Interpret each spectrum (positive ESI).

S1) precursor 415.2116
s, > 30 % | 119.085 [C9H11+]
m, 10–30 % | 135.080 [C9H11O+], 107.085 [C8H11+]
w, ≤ 10 % | 120.090, 399.247, 99.045, 109.062, 93.070 [C7H9+], 91.053 [C7H7+], 107.047, 123.078, 133.103, 145.100, 415.211 [C24H31O6+ precursor], 209.116 [C12H17O3+], 89.034, 245.070, 101.095 [C6H13O+], 112.081, 136.080, 165.123, 225.103
-> C24H31O6+; most likely C24H30O6 as [M+H]+. No structure assigned. Eluted at 5.2 min.

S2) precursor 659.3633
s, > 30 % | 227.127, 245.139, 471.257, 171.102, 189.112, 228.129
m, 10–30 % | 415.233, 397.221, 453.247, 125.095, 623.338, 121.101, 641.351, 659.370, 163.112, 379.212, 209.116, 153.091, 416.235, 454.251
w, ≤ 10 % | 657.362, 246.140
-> Mass differences fit H2O to 641.351. Small ions: 171.102 C9H15O3+, 121.101 C9H13+. Eluted at 5.2 min.

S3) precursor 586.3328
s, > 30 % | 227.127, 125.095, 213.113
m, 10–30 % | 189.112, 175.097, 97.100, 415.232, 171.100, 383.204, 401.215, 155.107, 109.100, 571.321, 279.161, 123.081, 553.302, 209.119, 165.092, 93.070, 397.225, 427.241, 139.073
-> Small ions: 165.092 C10H13O2+, 155.107 C9H15O2+, 123.081 C8H11O+, 97.100 C7H13+, 93.070 C7H9+. Eluted at 5.2 min.

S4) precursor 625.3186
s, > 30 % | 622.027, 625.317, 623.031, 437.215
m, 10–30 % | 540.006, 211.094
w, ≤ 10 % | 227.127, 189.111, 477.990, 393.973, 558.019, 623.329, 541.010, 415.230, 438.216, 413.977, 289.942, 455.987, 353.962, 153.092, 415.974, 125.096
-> The ion is C30H50NaO12+. Much of the strong signal is not assigned to this ion. Eluted at 5.3 min.

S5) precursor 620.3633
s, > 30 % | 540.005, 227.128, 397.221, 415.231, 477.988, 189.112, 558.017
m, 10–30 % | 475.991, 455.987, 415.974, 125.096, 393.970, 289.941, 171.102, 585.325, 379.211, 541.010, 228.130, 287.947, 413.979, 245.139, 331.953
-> The ion is C30H54NO12+. Much of the strong signal is not assigned to this ion. Eluted at 5.3 min.

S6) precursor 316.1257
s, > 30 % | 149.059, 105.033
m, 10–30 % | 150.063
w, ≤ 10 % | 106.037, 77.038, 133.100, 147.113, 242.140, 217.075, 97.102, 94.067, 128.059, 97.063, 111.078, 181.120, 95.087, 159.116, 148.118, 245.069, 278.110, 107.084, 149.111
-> Tentatively Diethylene glycol dibenzoate, O=C(OCCOCCOC(=O)c1ccccc1)c1ccccc1 (C18H18O5, [M+H]+). The selected precursor is its M+1 isotope peak. Eluted at 5.4 min.

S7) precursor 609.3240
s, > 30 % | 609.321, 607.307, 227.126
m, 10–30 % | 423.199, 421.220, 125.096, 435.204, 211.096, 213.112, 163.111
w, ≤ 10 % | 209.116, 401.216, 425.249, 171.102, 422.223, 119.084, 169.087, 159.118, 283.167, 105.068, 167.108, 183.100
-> Small ions: 171.102 C9H15O3+, 169.087 C9H13O3+. Eluted at 5.4 min.

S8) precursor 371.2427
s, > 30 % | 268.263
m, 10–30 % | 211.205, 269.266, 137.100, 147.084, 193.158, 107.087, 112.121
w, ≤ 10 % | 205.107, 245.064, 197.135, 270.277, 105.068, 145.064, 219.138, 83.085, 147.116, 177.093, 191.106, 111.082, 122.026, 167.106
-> Ion formula probably C20H35O6+. Much of the strong signal is not assigned to this ion. Eluted at 5.5 min.

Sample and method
Organism or sample type: Homo sapiens
Acquired on: maXis
Material: face skin swab
Clinical group: transplant recipients, chronic illness
Method: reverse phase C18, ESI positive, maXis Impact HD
Side: Right
Treatment: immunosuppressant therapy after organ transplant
Extract: methanol 100%
Time: lab visit
Dataset: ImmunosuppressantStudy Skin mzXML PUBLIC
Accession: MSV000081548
